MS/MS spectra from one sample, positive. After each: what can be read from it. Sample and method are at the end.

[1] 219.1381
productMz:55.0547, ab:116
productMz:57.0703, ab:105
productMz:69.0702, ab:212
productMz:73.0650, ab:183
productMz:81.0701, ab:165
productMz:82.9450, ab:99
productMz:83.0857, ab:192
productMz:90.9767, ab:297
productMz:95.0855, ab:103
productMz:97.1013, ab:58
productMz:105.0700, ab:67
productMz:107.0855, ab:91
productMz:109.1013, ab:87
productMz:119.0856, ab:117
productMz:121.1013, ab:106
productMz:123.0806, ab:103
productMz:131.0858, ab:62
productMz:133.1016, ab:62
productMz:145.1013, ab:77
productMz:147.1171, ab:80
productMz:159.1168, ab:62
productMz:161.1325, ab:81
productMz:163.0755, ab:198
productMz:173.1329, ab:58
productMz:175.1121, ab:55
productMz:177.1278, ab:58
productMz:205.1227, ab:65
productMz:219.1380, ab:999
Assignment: Ion formula C14H19O2+; adduct and structure open. Retention 202 s.
Assigned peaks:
  55.0547 C4H7+
  57.0703 C4H9+
  69.0702 C5H9+
  73.0650 C4H9O+
  81.0701 C6H9+
  83.0857 C6H11+
  95.0855 C7H11+
  97.1013 C7H13+
  105.0700 C8H9+
  107.0855 C8H11+
  109.1013 C8H13+
  119.0856 C9H11+
  123.0806 C8H11O+
  131.0858 C10H11+
  133.1016 C10H13+
  145.1013 C11H13+
  147.1171 C11H15+
  159.1168 C12H15+
  161.1325 C12H17+
  163.0755 C10H11O2+
  173.1329 C13H17+
  175.1121 C12H15O+
  177.1278 C12H17O+
  205.1227 C13H17O2+
  219.1380 precursor

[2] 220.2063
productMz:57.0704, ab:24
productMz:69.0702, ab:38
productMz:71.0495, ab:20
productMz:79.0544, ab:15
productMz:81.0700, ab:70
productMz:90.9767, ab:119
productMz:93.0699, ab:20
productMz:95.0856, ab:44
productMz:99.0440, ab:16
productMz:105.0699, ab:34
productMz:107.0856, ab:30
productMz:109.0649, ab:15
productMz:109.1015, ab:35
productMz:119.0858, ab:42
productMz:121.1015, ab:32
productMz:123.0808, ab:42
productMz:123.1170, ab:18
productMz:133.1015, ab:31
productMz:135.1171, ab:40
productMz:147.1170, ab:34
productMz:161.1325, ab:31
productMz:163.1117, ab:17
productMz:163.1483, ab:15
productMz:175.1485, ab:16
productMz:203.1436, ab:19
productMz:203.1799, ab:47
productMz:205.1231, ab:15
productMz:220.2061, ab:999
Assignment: Best ion formula, uncertain: C15H26N+. Retention 210 s.
Assigned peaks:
  57.0704 C4H9+
  69.0702 C5H9+
  79.0544 C6H7+
  81.0700 C6H9+
  93.0699 C7H9+
  95.0856 C7H11+
  105.0699 C8H9+
  107.0856 C8H11+
  109.1015 C8H13+
  119.0858 C9H11+
  123.1170 C9H15+
  133.1015 C10H13+
  135.1171 C10H15+
  147.1170 C11H15+
  161.1325 C12H17+
  163.1483 C12H19+
  175.1485 C13H19+
  203.1799 C15H23+
  220.2061 precursor

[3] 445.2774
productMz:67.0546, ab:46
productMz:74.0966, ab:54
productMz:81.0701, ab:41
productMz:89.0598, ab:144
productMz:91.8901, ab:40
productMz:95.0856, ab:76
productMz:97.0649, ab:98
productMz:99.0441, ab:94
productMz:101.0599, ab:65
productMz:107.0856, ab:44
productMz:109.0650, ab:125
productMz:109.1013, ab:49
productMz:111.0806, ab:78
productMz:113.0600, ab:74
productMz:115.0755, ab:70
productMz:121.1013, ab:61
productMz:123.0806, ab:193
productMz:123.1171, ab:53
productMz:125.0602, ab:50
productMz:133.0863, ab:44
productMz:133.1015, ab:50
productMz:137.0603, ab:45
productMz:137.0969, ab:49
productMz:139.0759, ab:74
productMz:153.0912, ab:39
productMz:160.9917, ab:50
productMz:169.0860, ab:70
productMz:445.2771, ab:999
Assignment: Low-mass fragments fit 139.0759 C8H11O2+, 137.0603 C8H9O2+, 133.1015 C10H13+, 133.0863 C6H13O3+, 125.0602 C7H9O2+, 123.1171 C9H15+, 123.0806 C8H11O+, 115.0755 C6H11O2+, 113.0600 C6H9O2+, 111.0806 C7H11O+, 109.1013 C8H13+, 109.0650 C7H9O+, 107.0856 C8H11+, 101.0599 C5H9O2+, 99.0441 C5H7O2+, 97.0649 C6H9O+, 95.0856 C7H11+, 89.0598 C4H9O2+, 81.0701 C6H9+, 74.0966 C4H12N+, 67.0546 C5H7+. Often a marker: 133.0863 (polyethylene glycol unit), 89.0598 (polyethylene glycol unit); isomers are possible. Retention 205 s.

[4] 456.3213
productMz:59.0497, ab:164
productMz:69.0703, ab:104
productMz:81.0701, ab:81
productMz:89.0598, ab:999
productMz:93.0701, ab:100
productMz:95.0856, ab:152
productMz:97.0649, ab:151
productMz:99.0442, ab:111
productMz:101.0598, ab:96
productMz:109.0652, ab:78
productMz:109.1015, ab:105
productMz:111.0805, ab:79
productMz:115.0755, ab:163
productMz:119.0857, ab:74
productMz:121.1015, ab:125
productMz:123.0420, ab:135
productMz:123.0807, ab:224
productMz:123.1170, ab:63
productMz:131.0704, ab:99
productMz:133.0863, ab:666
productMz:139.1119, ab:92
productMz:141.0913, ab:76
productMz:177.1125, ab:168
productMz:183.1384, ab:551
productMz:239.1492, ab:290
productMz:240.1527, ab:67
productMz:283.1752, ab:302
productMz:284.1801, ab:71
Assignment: Low-mass fragments fit 141.0913 C8H13O2+, 139.1119 C9H15O+, 133.0863 C6H13O3+, 131.0704 C6H11O3+, 123.1170 C9H15+, 123.0807 C8H11O+, 119.0857 C9H11+, 115.0755 C6H11O2+, 111.0805 C7H11O+, 109.1015 C8H13+, 109.0652 C7H9O+, 101.0598 C5H9O2+, 99.0442 C5H7O2+, 97.0649 C6H9O+, 95.0856 C7H11+, 93.0701 C7H9+, 89.0598 C4H9O2+, 81.0701 C6H9+, 69.0703 C5H9+, 59.0497 C3H7O+. Often a marker: 133.0863 (polyethylene glycol unit), 89.0598 (polyethylene glycol unit); isomers are possible. Retention 217 s.

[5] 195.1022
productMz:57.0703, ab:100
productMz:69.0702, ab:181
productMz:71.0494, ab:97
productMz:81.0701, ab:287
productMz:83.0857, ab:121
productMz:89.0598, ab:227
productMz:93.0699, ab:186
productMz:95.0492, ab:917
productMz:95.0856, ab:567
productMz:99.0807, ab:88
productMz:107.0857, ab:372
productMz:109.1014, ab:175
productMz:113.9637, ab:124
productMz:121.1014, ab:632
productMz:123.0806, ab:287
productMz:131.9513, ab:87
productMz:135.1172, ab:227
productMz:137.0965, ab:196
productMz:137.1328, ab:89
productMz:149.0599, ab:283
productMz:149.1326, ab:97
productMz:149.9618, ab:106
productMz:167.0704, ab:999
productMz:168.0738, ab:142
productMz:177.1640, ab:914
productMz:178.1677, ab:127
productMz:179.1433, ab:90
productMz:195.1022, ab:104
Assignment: Best ion formula, uncertain: C11H15O3+. Retention 211 s.
Assigned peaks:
  57.0703 C4H9+
  69.0702 C5H9+
  71.0494 C4H7O+
  81.0701 C6H9+
  83.0857 C6H11+
  93.0699 C7H9+
  95.0492 C6H7O+
  95.0856 C7H11+
  99.0807 C6H11O+
  107.0857 C8H11+
  109.1014 C8H13+
  123.0806 C8H11O+
  137.0965 C9H13O+
  149.0599 C9H9O2+
  167.0704 C9H11O3+
  195.1022 precursor

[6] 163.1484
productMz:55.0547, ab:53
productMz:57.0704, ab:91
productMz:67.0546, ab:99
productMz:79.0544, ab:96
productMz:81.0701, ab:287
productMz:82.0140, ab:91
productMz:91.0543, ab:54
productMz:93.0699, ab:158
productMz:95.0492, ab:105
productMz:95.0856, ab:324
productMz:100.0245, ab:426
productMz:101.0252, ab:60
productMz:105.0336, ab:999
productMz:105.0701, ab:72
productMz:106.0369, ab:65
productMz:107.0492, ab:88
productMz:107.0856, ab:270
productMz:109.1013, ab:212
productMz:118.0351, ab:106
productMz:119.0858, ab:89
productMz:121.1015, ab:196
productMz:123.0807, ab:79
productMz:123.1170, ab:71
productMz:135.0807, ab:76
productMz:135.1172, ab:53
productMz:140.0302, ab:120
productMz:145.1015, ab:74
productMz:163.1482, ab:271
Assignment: Ion formula C12H19+; adduct and structure open. May be an in-source fragment. Retention 218 s.

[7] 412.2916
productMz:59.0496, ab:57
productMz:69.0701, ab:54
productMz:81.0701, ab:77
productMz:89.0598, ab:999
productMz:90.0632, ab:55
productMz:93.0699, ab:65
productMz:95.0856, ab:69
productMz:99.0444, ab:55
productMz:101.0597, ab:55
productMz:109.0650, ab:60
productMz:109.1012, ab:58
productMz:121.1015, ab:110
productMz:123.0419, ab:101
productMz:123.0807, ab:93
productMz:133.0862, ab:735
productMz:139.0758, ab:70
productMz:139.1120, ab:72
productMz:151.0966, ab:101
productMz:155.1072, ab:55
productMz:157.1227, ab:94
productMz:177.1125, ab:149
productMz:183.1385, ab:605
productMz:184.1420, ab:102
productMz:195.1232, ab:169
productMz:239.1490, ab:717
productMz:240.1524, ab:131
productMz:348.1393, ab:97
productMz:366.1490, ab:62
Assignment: Formula candidates: C19H42NO8+, score 0.10. Low-mass fragments fit 157.1227 C9H17O2+, 155.1072 C9H15O2+, 151.0966 C6H15O4+, 139.1120 C9H15O+, 139.0758 C8H11O2+, 133.0862 C6H13O3+, 123.0807 C8H11O+, 109.1012 C8H13+, 109.0650 C7H9O+, 101.0597 C5H9O2+, 99.0444 C5H7O2+, 95.0856 C7H11+, 93.0699 C7H9+, 89.0598 C4H9O2+, 81.0701 C6H9+, 69.0701 C5H9+, 59.0496 C3H7O+. Often a marker: 133.0862 (polyethylene glycol unit), 89.0598 (polyethylene glycol unit); isomers are possible. Retention 207 s.

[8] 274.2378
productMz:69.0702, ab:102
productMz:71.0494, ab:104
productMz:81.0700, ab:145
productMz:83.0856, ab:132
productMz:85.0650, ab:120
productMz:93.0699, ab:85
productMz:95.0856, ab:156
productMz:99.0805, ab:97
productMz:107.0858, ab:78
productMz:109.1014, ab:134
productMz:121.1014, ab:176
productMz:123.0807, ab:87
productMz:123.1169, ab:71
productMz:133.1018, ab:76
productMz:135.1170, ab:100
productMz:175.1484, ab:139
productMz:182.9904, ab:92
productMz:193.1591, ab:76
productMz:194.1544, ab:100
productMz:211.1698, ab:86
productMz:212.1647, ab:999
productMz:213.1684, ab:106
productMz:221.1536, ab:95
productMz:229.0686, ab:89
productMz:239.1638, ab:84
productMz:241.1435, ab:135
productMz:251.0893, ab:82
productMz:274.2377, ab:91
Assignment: Best ion formula, uncertain: C15H32NO3+. Retention 202 s.
Assigned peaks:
  69.0702 C5H9+
  71.0494 C4H7O+
  81.0700 C6H9+
  83.0856 C6H11+
  85.0650 C5H9O+
  93.0699 C7H9+
  95.0856 C7H11+
  99.0805 C6H11O+
  107.0858 C8H11+
  109.1014 C8H13+
  123.0807 C8H11O+
  123.1169 C9H15+
  133.1018 C10H13+
  135.1170 C10H15+
  175.1484 C13H19+
  193.1591 C13H21O+
  194.1544 C12H20NO+
  211.1698 C13H23O2+
  212.1647 C12H22NO2+
  274.2377 precursor

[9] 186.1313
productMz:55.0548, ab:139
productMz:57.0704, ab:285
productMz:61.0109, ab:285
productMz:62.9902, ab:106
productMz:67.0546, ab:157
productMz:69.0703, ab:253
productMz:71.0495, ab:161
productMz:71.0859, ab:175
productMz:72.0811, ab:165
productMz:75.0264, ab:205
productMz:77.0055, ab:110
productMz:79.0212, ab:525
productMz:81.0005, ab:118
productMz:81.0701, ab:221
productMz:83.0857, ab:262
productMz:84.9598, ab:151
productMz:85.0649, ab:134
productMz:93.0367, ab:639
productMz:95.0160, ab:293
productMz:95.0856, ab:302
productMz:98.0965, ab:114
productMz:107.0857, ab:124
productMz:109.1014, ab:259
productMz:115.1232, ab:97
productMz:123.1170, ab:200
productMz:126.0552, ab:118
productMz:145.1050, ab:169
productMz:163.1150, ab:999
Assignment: Low-mass fragments fit 123.1170 C9H15+, 109.1014 C8H13+, 98.0965 C6H12N+, 95.0856 C7H11+, 83.0857 C6H11+, 81.0701 C6H9+, 72.0811 C4H10N+, 71.0859 C5H11+, 69.0703 C5H9+, 67.0546 C5H7+, 57.0704 C4H9+, 55.0548 C4H7+. Retention 217 s.

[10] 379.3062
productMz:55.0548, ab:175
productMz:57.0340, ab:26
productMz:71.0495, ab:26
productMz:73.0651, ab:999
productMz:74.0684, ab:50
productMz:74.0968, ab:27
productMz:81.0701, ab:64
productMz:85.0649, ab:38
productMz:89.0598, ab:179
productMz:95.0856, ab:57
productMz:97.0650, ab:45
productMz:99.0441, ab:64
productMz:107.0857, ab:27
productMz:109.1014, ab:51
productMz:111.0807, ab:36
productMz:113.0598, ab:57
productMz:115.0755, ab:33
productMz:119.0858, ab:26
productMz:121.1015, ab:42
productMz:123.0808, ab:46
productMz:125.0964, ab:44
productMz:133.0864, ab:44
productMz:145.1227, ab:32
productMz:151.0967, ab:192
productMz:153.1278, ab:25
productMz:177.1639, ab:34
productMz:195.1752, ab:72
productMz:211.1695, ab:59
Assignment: Best ion formula, uncertain: C20H43O6+. Retention 224 s.
Assigned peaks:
  55.0548 C4H7+
  73.0651 C4H9O+
  81.0701 C6H9+
  89.0598 C4H9O2+
  95.0856 C7H11+
  97.0650 C6H9O+
  99.0441 C5H7O2+
  109.1014 C8H13+
  113.0598 C6H9O2+
  123.0808 C8H11O+
  125.0964 C8H13O+
  133.0864 C6H13O3+
  151.0967 C6H15O4+
  195.1752 C13H23O+
Ranked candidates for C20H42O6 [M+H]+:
  4-[4-[4-[4-(4-hydroxybutoxy)butoxy]butoxy]butoxy]butan-1-ol, OCCCCOCCCCOCCCCOCCCCOCCCCO 0.35
  something else 0.65

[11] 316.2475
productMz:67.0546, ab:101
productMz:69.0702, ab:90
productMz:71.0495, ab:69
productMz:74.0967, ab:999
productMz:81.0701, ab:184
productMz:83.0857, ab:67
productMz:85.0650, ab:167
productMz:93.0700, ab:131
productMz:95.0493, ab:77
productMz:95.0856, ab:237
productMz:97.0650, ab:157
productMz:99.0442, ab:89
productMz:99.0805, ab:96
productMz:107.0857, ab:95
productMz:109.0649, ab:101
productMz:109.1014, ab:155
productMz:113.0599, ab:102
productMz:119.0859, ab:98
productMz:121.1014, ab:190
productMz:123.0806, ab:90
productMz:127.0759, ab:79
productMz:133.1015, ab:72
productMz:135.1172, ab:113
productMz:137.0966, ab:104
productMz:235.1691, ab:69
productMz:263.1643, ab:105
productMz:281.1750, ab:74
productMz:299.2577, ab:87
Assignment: Best ion formula, uncertain: C17H34NO4+. Retention 218 s.
Assigned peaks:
  67.0546 C5H7+
  69.0702 C5H9+
  71.0495 C4H7O+
  81.0701 C6H9+
  83.0857 C6H11+
  85.0650 C5H9O+
  93.0700 C7H9+
  95.0493 C6H7O+
  95.0856 C7H11+
  97.0650 C6H9O+
  99.0442 C5H7O2+
  99.0805 C6H11O+
  107.0857 C8H11+
  109.0649 C7H9O+
  109.1014 C8H13+
  113.0599 C6H9O2+
  119.0859 C9H11+
  123.0806 C8H11O+
  127.0759 C7H11O2+
  133.1015 C10H13+
  135.1172 C10H15+
  137.0966 C9H13O+
  235.1691 C15H23O2+

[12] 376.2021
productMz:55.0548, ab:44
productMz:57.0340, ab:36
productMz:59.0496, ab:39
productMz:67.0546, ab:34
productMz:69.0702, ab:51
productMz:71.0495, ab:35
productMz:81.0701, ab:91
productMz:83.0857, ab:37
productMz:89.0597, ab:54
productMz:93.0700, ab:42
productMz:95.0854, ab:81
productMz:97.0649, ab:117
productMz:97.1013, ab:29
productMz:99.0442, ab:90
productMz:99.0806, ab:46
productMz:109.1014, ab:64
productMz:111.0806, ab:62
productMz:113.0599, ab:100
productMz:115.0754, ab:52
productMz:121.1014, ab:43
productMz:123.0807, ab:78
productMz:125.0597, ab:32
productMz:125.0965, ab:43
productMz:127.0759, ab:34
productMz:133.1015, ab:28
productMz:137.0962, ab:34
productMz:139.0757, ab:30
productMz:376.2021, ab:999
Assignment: Low-mass fragments fit 139.0757 C8H11O2+, 137.0962 C9H13O+, 133.1015 C10H13+, 127.0759 C7H11O2+, 125.0965 C8H13O+, 125.0597 C7H9O2+, 123.0807 C8H11O+, 115.0754 C6H11O2+, 113.0599 C6H9O2+, 111.0806 C7H11O+, 109.1014 C8H13+, 99.0806 C6H11O+, 99.0442 C5H7O2+, 97.1013 C7H13+, 97.0649 C6H9O+, 95.0854 C7H11+, 93.0700 C7H9+, 89.0597 C4H9O2+, 83.0857 C6H11+, 81.0701 C6H9+, 71.0495 C4H7O+, 69.0702 C5H9+, 67.0546 C5H7+, 59.0496 C3H7O+, 57.0340 C3H5O+, 55.0548 C4H7+. Often a marker: 89.0597 (polyethylene glycol unit); isomers are possible. Retention 219 s.

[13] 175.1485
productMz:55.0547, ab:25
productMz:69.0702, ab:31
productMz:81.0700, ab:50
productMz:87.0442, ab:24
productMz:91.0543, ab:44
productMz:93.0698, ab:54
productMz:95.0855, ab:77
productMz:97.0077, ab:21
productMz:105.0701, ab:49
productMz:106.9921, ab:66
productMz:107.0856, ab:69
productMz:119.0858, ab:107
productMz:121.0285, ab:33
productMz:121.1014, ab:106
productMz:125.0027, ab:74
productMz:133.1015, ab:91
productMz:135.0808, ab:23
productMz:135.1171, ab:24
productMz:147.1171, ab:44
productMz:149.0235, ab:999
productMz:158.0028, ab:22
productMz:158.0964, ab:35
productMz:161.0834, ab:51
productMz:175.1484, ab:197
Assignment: Ion formula C13H19+; adduct and structure open. This ion alone may not settle the call. Much of the strong signal is not assigned to this ion. Retention 223 s.

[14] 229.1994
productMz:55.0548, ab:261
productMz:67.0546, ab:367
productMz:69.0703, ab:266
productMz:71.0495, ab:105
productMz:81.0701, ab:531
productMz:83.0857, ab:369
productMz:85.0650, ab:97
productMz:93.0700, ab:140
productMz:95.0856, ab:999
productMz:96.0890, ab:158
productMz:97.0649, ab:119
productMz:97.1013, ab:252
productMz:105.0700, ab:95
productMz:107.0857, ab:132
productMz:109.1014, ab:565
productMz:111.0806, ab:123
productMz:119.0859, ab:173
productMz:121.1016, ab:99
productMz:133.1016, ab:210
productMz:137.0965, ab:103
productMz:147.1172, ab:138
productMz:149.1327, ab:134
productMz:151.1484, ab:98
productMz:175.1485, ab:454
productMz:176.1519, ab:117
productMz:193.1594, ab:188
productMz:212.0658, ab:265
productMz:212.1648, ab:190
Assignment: Formula candidates: C14H29S+, score 0.15. Low-mass fragments fit 97.1013 C7H13+, 83.0857 C6H11+, 69.0703 C5H9+, 55.0548 C4H7+. Retention 214 s.

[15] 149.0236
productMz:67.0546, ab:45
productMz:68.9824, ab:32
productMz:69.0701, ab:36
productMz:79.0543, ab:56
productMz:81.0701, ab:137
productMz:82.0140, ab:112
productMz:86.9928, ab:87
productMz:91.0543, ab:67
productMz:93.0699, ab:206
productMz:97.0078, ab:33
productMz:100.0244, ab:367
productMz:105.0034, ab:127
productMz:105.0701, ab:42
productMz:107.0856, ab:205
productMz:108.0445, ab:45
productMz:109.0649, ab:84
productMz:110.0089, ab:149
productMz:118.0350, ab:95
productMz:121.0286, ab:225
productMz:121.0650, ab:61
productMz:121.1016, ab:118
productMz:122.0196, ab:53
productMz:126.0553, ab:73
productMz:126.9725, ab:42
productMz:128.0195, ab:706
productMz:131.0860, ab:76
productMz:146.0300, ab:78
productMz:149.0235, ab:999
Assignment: Best ion formula, uncertain: C8H5O3+. The call may need more than this one scan. Much of the strong signal is not assigned to this ion. Retention 224 s.

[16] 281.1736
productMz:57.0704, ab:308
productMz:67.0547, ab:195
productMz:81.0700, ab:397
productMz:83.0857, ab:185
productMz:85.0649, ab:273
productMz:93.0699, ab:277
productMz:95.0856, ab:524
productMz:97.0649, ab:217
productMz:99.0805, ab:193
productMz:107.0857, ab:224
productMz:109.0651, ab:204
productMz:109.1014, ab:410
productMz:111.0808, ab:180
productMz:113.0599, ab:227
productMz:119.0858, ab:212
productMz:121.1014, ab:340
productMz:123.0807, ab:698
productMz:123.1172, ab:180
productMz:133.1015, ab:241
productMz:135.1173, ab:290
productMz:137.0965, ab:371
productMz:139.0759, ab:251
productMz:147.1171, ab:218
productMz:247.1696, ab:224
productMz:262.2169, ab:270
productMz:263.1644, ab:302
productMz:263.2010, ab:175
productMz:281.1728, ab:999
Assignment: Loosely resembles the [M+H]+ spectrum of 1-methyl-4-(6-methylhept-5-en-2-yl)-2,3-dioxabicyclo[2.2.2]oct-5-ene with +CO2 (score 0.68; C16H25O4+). Neutral losses: H2O to 263.1644. Low-mass fragments fit 147.1171 C11H15+, 139.0759 C8H11O2+, 137.0965 C9H13O+, 135.1173 C10H15+, 133.1015 C10H13+, 123.1172 C9H15+, 123.0807 C8H11O+, 119.0858 C9H11+, 113.0599 C6H9O2+, 111.0808 C7H11O+, 109.1014 C8H13+, 109.0651 C7H9O+, 107.0857 C8H11+, 99.0805 C6H11O+, 97.0649 C6H9O+, 95.0856 C7H11+, 93.0699 C7H9+, 85.0649 C5H9O+, 83.0857 C6H11+, 81.0700 C6H9+, 67.0547 C5H7+, 57.0704 C4H9+. Retention 221 s.

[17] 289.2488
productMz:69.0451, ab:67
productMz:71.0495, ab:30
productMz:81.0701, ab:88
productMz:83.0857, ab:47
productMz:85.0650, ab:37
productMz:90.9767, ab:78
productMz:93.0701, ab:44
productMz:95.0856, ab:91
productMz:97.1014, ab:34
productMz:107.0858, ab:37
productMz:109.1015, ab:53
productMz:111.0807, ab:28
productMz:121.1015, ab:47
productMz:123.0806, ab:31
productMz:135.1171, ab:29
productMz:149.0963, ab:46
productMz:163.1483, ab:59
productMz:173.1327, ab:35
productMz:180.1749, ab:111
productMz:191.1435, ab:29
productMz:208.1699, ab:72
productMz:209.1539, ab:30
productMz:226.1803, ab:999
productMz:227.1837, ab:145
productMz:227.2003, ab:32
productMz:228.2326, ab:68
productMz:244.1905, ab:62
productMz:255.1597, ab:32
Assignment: Tentatively Gly-C13:0, CCCCCCCCCCCCC(=O)NCC(=O)O or a related isomer (C15H29NO3, [M+NH4]+). Retention 208 s.
Assigned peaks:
  69.0451 C3H5N2+
  81.0701 C6H9+
  83.0857 C6H11+
  93.0701 C7H9+
  95.0856 C7H11+
  109.1015 C8H13+
  149.0963 C10H13O+
  163.1483 C12H19+
  180.1749 C12H22N+
  208.1699 C13H22NO+
  226.1803 C13H24NO2+
  228.2326 C14H30NO+
  244.1905 C13H26NO3+

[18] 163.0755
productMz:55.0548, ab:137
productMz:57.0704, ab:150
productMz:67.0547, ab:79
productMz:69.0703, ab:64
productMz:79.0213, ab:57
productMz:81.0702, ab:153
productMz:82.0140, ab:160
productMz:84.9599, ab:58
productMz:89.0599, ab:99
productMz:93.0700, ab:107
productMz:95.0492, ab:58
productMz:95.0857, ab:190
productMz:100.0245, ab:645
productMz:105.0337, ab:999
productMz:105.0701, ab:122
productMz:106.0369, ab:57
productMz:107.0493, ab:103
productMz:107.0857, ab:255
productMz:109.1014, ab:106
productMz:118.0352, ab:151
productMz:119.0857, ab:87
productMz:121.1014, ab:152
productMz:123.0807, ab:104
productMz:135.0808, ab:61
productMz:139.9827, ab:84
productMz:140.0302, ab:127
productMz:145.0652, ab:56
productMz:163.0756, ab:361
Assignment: Likely formula C10H10O2 ([M+H]+, ion C10H11O2+). Retention 208 s.
Assigned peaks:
  55.0548 C4H7+
  67.0547 C5H7+
  81.0702 C6H9+
  93.0700 C7H9+
  95.0492 C6H7O+
  105.0337 C7H5O+
  105.0701 C8H9+
  107.0493 C7H7O+
  107.0857 C8H11+
  119.0857 C9H11+
  135.0808 C9H11O+
  145.0652 C10H9O+
  163.0756 precursor
Ranked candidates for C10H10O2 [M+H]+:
  Allyl benzoate, C=CCOC(=O)c1ccccc1 0.24
  Benzoylacetone, CC(=O)CC(=O)c1ccccc1 0.13
  cyclopropyl benzoate, O=C(OC1CC1)c1ccccc1 0.11
  2-methoxycinnamaldehyde, COc1ccccc1C=CC=O 0.10
  something else 0.42

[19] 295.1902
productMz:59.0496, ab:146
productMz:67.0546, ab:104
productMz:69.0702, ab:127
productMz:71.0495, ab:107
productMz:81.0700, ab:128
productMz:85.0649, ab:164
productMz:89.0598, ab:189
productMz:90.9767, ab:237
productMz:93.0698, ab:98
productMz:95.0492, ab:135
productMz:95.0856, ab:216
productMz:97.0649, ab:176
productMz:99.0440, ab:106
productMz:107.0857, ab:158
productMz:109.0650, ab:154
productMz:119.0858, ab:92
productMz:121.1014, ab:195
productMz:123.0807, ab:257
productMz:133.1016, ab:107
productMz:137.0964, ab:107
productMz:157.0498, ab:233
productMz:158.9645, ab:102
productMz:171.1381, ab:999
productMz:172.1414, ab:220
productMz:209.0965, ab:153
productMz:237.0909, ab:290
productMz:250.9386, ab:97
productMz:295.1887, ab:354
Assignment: Best ion formula, uncertain: C17H27O4+. Retention 202 s.
Assigned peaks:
  59.0496 C3H7O+
  67.0546 C5H7+
  69.0702 C5H9+
  71.0495 C4H7O+
  81.0700 C6H9+
  85.0649 C5H9O+
  93.0698 C7H9+
  95.0492 C6H7O+
  95.0856 C7H11+
  97.0649 C6H9O+
  99.0440 C5H7O2+
  107.0857 C8H11+
  109.0650 C7H9O+
  119.0858 C9H11+
  123.0807 C8H11O+
  133.1016 C10H13+
  137.0964 C9H13O+
  157.0498 C7H9O4+
  171.1381 C10H19O2+
  295.1887 precursor

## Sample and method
Instrument: Q Exactive
Run type: blank
Data set: Mono-Colonized GF Reporter Mice
Tags: Germ-free, Mouse
Accession: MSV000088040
